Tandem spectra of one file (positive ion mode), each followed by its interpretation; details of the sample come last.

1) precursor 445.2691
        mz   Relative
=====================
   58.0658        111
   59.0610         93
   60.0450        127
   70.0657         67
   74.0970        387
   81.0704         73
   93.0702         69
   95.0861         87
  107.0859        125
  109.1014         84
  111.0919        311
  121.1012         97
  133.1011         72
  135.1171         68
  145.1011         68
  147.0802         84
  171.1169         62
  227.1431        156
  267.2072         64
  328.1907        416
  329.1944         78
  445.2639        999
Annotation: By mass alone: 147.0802 C10H11O+, 111.0919 C6H11N2+, 109.1014 C8H13+, 107.0859 C8H11+, 95.0861 C7H11+, 93.0702 C7H9+, 81.0704 C6H9+, 70.0657 C4H8N+. Observed at 5.1 min.

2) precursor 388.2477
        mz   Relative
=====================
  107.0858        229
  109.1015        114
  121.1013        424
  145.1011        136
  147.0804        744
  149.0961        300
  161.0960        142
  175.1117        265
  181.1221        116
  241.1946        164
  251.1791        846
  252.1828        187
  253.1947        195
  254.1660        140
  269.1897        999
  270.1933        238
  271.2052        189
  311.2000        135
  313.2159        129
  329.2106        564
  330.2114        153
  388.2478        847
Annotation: Ion formula probably C23H34NO4+. Observed at 5.1 min.
Annotated peaks: 107.0858 C8H11+ | 109.1015 C8H13+ | 147.0804 C10H11O+ | 149.0961 C10H13O+ | 161.0960 C11H13O+ | 175.1117 C12H15O+ | 181.1221 C11H17O2+ | 241.1946 C18H25+ | 251.1791 C19H23+ | 253.1947 C19H25+ | 254.1660 C18H22O+• | 269.1897 C19H25O+ | 271.2052 C19H27O+ | 311.2000 C21H27O2+ | 313.2159 C21H29O2+ | 329.2106 C21H29O3+ | 388.2478 C23H34NO4+ precursor

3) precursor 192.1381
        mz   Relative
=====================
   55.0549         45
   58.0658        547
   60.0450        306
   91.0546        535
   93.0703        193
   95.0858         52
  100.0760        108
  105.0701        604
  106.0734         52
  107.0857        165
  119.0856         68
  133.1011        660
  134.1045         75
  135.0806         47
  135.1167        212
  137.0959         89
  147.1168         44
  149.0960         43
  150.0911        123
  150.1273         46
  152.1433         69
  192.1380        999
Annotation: Ion C12H18NO+, likely [M+H]+ of C12H17NO; structure open. Observed at 5.1 min.
Annotated peaks: 55.0549 C4H7+ | 58.0658 C3H8N+ | 60.0450 C2H6NO+ | 91.0546 C7H7+ | 93.0703 C7H9+ | 95.0858 C7H11+ | 100.0760 C5H10NO+ | 105.0701 C8H9+ | 107.0857 C8H11+ | 119.0856 C9H11+ | 135.0806 C9H11O+ | 137.0959 C9H13O+ | 149.0960 C10H13O+ | 150.0911 C9H12NO+ | 150.1273 C10H16N+ | 192.1380 C12H18NO+ precursor

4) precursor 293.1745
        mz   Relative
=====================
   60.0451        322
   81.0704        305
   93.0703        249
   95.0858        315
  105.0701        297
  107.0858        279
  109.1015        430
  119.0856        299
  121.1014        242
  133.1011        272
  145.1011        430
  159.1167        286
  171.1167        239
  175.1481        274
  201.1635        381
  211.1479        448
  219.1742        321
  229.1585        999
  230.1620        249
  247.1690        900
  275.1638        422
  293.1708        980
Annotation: Precursor loses H2O to 275.1638, CH2O2 to 247.1690, CH2O2 + H2O to 229.1585, C2H2O3 to 219.1742. By mass alone: 119.0856 C9H11+, 109.1015 C8H13+, 107.0858 C8H11+, 105.0701 C8H9+, 95.0858 C7H11+, 93.0703 C7H9+, 81.0704 C6H9+. Observed at 5.1 min.

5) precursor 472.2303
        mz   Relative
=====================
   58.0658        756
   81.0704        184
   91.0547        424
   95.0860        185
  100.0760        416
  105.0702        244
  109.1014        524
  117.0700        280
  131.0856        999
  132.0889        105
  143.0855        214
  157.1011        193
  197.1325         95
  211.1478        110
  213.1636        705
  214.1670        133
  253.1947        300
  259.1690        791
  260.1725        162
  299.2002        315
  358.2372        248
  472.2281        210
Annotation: Ion formula probably C24H35NNaO7+. Another ion of the same compound would help confirm this. Observed at 5.1 min.
Annotated peaks: 58.0658 C3H8N+ | 81.0704 C6H9+ | 91.0547 C7H7+ | 95.0860 C7H11+ | 100.0760 C5H10NO+ | 105.0702 C8H9+ | 109.1014 C8H13+ | 117.0700 C9H9+ | 143.0855 C11H11+ | 197.1325 C15H17+ | 211.1478 C16H19+ | 213.1636 C16H21+ | 253.1947 C19H25+ | 259.1690 C17H23O2+ | 299.2002 C20H27O2+ | 358.2372 C22H32NO3+ | 472.2281 C24H35NNaO7+ precursor

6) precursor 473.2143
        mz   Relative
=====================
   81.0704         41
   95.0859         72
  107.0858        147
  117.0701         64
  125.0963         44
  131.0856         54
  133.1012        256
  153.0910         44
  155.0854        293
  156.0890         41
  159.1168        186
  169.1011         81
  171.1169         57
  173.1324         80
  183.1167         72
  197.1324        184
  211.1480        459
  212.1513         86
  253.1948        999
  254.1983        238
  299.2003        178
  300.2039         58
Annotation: By mass alone: 169.1011 C13H13+, 155.0854 C12H11+, 117.0701 C9H9+, 107.0858 C8H11+, 95.0859 C7H11+. Observed at 5.2 min.

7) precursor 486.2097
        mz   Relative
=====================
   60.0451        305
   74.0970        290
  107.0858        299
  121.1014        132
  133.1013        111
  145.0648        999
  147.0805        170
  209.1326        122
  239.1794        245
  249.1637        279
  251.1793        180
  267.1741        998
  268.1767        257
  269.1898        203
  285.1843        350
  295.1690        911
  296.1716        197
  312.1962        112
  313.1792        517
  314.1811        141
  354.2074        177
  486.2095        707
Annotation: By mass alone: 107.0858 C8H11+. Observed at 5.2 min.

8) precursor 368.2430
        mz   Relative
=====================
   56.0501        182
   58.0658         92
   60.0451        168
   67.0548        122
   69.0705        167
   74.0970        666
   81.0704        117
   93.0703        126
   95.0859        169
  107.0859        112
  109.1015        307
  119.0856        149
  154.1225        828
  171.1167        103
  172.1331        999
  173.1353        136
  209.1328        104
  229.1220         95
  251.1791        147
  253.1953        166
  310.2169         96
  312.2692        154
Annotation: Ion formula probably C20H34NO5+. Observed at 5.2 min.
Annotated peaks: 56.0501 C3H6N+ | 58.0658 C3H8N+ | 60.0451 C2H6NO+ | 67.0548 C5H7+ | 69.0705 C5H9+ | 74.0970 C4H12N+ | 81.0704 C6H9+ | 93.0703 C7H9+ | 95.0859 C7H11+ | 107.0859 C8H11+ | 109.1015 C8H13+ | 119.0856 C9H11+ | 154.1225 C9H16NO+ | 172.1331 C9H18NO2+ | 251.1791 C19H23+ | 253.1953 C19H25+

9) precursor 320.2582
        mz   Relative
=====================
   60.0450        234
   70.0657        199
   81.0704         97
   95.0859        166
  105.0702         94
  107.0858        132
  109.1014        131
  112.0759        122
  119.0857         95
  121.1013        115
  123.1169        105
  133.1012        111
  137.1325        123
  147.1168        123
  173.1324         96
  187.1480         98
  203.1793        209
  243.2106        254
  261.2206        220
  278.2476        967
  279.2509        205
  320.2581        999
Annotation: Ion C20H34NO2+, likely [M+H]+ of C20H33NO2; structure open. Observed at 5.2 min.
Annotated peaks: 60.0450 C2H6NO+ | 70.0657 C4H8N+ | 81.0704 C6H9+ | 95.0859 C7H11+ | 105.0702 C8H9+ | 107.0858 C8H11+ | 109.1014 C8H13+ | 112.0759 C6H10NO+ | 119.0857 C9H11+ | 137.1325 C10H17+ | 187.1480 C14H19+ | 203.1793 C15H23+ | 243.2106 C18H27+ | 261.2206 C18H29O+ | 278.2476 C18H32NO+ | 320.2581 C20H34NO2+ precursor

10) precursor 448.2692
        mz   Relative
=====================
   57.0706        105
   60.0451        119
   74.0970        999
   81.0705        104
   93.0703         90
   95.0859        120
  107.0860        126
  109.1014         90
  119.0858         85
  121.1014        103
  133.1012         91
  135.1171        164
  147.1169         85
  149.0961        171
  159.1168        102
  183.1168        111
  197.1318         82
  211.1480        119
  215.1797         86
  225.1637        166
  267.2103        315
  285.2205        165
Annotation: Ion formula probably C25H38NO6+. Observed at 5.2 min.
Annotated peaks: 57.0706 C4H9+ | 81.0705 C6H9+ | 93.0703 C7H9+ | 95.0859 C7H11+ | 107.0860 C8H11+ | 109.1014 C8H13+ | 119.0858 C9H11+ | 149.0961 C10H13O+ | 183.1168 C14H15+ | 197.1318 C15H17+ | 211.1480 C16H19+ | 215.1797 C16H23+ | 225.1637 C17H21+ | 267.2103 C20H27+

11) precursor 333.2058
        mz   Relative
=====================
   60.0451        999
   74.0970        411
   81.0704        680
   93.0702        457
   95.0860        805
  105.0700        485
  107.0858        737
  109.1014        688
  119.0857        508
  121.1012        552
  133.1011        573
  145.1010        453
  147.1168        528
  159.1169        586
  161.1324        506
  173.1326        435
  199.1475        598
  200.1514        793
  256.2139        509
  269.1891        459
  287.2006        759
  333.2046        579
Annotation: Ion formula C20H29O4+; adduct and structure open. Observed at 5.2 min.
Annotated peaks: 81.0704 C6H9+ | 93.0702 C7H9+ | 95.0860 C7H11+ | 105.0700 C8H9+ | 107.0858 C8H11+ | 109.1014 C8H13+ | 119.0857 C9H11+ | 199.1475 C15H19+ | 287.2006 C19H27O2+ | 333.2046 C20H29O4+ precursor

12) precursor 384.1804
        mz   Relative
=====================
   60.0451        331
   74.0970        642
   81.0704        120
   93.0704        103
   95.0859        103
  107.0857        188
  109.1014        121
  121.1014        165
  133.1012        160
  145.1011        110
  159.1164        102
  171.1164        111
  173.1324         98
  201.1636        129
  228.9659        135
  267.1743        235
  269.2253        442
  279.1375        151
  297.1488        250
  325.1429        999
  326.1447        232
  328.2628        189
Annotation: Ion formula probably C22H26NO5+. Another ion of the same compound would help confirm this. Observed at 5.3 min.
Annotated peaks: 60.0451 C2H6NO+ | 74.0970 C4H12N+ | 81.0704 C6H9+ | 93.0704 C7H9+ | 95.0859 C7H11+ | 107.0857 C8H11+ | 109.1014 C8H13+ | 201.1636 C15H21+ | 267.1743 C19H23O+ | 279.1375 C19H19O2+ | 297.1488 C19H21O3+ | 325.1429 C20H21O4+

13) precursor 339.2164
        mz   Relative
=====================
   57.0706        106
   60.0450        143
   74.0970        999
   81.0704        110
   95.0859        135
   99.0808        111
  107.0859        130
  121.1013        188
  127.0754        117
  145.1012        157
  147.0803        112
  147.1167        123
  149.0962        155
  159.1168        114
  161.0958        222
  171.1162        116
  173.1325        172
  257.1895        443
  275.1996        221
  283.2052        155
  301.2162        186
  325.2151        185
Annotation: Ion C19H31O5+, likely [M+H]+ of C19H30O5; structure open. Observed at 5.3 min.
Annotated peaks: 57.0706 C4H9+ | 81.0704 C6H9+ | 95.0859 C7H11+ | 99.0808 C6H11O+ | 107.0859 C8H11+ | 127.0754 C7H11O2+ | 147.0803 C10H11O+ | 149.0962 C10H13O+ | 161.0958 C11H13O+ | 257.1895 C18H25O+

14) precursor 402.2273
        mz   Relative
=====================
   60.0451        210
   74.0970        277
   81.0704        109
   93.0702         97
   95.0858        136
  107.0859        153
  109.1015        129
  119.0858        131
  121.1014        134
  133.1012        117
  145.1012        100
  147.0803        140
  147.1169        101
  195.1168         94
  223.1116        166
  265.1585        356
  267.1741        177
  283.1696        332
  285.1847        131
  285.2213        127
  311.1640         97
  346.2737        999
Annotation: Ion formula probably C23H32NO5+. Observed at 5.3 min.
Annotated peaks: 60.0451 C2H6NO+ | 74.0970 C4H12N+ | 81.0704 C6H9+ | 93.0702 C7H9+ | 95.0858 C7H11+ | 107.0859 C8H11+ | 109.1015 C8H13+ | 119.0858 C9H11+ | 147.0803 C10H11O+ | 195.1168 C15H15+ | 223.1116 C16H15O+ | 265.1585 C19H21O+ | 267.1741 C19H23O+ | 283.1696 C19H23O2+ | 285.1847 C19H25O2+ | 285.2213 C20H29O+ | 311.1640 C20H23O3+

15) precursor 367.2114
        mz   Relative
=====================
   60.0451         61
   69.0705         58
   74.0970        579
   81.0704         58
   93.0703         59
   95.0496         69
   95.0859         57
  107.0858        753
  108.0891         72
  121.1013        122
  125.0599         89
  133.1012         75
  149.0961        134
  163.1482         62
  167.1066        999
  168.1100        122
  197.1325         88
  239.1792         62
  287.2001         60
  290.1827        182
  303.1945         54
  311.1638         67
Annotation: Ion C20H31O6+, likely [M+H]+ of C20H30O6; structure open. Observed at 5.3 min.
Annotated peaks: 69.0705 C5H9+ | 81.0704 C6H9+ | 93.0703 C7H9+ | 95.0496 C6H7O+ | 95.0859 C7H11+ | 107.0858 C8H11+ | 125.0599 C7H9O2+ | 149.0961 C10H13O+ | 163.1482 C12H19+ | 167.1066 C10H15O2+ | 197.1325 C15H17+ | 239.1792 C18H23+ | 287.2001 C19H27O2+

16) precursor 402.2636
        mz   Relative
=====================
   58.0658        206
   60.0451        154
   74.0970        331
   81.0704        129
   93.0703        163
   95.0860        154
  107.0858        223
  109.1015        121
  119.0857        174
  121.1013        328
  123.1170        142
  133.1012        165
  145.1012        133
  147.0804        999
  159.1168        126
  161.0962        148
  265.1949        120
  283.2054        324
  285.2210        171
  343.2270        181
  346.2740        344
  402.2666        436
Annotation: Ion formula probably C24H36NO4+. Observed at 5.3 min.
Annotated peaks: 58.0658 C3H8N+ | 60.0451 C2H6NO+ | 74.0970 C4H12N+ | 81.0704 C6H9+ | 93.0703 C7H9+ | 95.0860 C7H11+ | 107.0858 C8H11+ | 109.1015 C8H13+ | 119.0857 C9H11+ | 147.0804 C10H11O+ | 161.0962 C11H13O+ | 265.1949 C20H25+ | 283.2054 C20H27O+ | 285.2210 C20H29O+ | 343.2270 C22H31O3+ | 346.2740 C22H36NO2+ | 402.2666 C24H36NO4+ precursor

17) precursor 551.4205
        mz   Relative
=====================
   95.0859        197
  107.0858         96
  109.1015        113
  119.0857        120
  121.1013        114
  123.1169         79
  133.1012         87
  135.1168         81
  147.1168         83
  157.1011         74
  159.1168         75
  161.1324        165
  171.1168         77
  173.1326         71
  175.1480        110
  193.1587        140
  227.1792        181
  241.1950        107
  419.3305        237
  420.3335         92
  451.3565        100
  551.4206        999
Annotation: Ion C35H55N2O3+, likely [M+H]+ of C35H54N2O3; structure open. Observed at 5.4 min.
Annotated peaks: 95.0859 C7H11+ | 107.0858 C8H11+ | 109.1015 C8H13+ | 119.0857 C9H11+ | 175.1480 C13H19+ | 193.1587 C13H21O+ | 227.1792 C17H23+ | 241.1950 C18H25+ | 419.3305 C30H43O+ | 451.3565 C31H47O2+ | 551.4206 C35H55N2O3+ precursor

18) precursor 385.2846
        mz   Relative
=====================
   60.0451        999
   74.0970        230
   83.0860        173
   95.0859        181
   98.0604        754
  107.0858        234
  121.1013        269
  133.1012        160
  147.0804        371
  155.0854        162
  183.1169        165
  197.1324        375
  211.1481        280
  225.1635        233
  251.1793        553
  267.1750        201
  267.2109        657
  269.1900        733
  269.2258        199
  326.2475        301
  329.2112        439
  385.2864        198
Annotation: Ion formula probably C24H37N2O2+. Another ion of the same compound would help confirm this. Observed at 5.4 min.
Annotated peaks: 60.0451 C2H6NO+ | 74.0970 C4H12N+ | 83.0860 C6H11+ | 95.0859 C7H11+ | 98.0604 C5H8NO+ | 107.0858 C8H11+ | 147.0804 C10H11O+ | 155.0854 C12H11+ | 183.1169 C14H15+ | 197.1324 C15H17+ | 211.1481 C16H19+ | 225.1635 C17H21+ | 251.1793 C19H23+ | 267.1750 C19H23O+ | 267.2109 C20H27+ | 269.1900 C19H25O+ | 269.2258 C20H29+ | 326.2475 C22H32NO+ | 385.2864 C24H37N2O2+ precursor

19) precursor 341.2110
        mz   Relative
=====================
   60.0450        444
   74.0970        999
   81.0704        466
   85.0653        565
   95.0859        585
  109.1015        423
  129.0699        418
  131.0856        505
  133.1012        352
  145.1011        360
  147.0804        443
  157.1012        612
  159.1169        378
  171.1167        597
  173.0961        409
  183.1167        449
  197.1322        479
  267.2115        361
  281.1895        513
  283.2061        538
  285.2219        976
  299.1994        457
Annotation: Ion formula C22H29O3+; adduct and structure open. Observed at 5.4 min.
Annotated peaks: 81.0704 C6H9+ | 85.0653 C5H9O+ | 95.0859 C7H11+ | 109.1015 C8H13+ | 129.0699 C10H9+ | 147.0804 C10H11O+ | 173.0961 C12H13O+ | 183.1167 C14H15+ | 197.1322 C15H17+ | 267.2115 C20H27+ | 281.1895 C20H25O+ | 283.2061 C20H27O+ | 285.2219 C20H29O+

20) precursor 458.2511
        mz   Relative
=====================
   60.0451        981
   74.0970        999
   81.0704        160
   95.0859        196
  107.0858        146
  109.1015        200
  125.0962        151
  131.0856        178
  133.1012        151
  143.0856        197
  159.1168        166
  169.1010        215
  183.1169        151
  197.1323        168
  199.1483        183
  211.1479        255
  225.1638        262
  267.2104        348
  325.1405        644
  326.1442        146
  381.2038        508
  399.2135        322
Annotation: Ion formula probably C24H37NNaO6+. Another ion of the same compound would help confirm this. Observed at 5.4 min.
Annotated peaks: 60.0451 C2H6NO+ | 74.0970 C4H12N+ | 81.0704 C6H9+ | 95.0859 C7H11+ | 107.0858 C8H11+ | 109.1015 C8H13+ | 125.0962 C8H13O+ | 143.0856 C11H11+ | 169.1010 C13H13+ | 183.1169 C14H15+ | 197.1323 C15H17+ | 199.1483 C15H19+ | 211.1479 C16H19+ | 225.1638 C17H21+ | 267.2104 C20H27+ | 325.1405 C18H22NaO4+ | 381.2038 C22H30NaO4+ | 399.2135 C22H32NaO5+

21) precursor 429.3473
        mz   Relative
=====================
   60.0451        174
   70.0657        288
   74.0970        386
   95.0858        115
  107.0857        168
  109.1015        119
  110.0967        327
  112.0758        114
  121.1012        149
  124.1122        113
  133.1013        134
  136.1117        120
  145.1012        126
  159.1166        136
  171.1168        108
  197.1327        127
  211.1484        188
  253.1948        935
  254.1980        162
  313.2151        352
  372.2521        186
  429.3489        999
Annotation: By mass alone: 124.1122 C8H14N+, 112.0758 C6H10NO+, 110.0967 C7H12N+, 109.1015 C8H13+, 107.0857 C8H11+, 95.0858 C7H11+. Observed at 5.4 min.

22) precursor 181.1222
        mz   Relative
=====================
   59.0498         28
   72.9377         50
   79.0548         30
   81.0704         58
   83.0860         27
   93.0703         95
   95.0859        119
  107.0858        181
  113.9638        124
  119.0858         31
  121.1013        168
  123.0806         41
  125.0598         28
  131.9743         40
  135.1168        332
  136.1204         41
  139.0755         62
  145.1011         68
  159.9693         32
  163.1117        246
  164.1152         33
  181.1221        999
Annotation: Likely Dihydroactinidiolide, CC1(C)CCCC2(C)OC(=O)C=C12 (C11H16O2, [M+H]+). Class: Benzofurans. Observed at 5.4 min.
Annotated peaks: 59.0498 C3H7O+ | 79.0548 C6H7+ | 81.0704 C6H9+ | 83.0860 C6H11+ | 93.0703 C7H9+ | 95.0859 C7H11+ | 107.0858 C8H11+ | 119.0858 C9H11+ | 123.0806 C8H11O+ | 125.0598 C7H9O2+ | 139.0755 C8H11O2+ | 163.1117 C11H15O+ | 181.1221 C11H17O2+ precursor
Candidates for C11H16O2 [M+H]+, with the chance of each: Dihydroactinidiolide, CC1(C)CCCC2(C)OC(=O)C=C12, p=0.81 | something else, p=0.19

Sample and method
Source given for the study: environmental samples
Acquired on: Q Exactive HF
Preparation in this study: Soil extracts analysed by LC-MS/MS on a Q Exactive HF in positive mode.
Run details: material: forest soil; setting: forest; method: positive mode LC-MS/MS, Q Exactive HF
Title: Tuebingen Forest Soil Meta-Metabolome
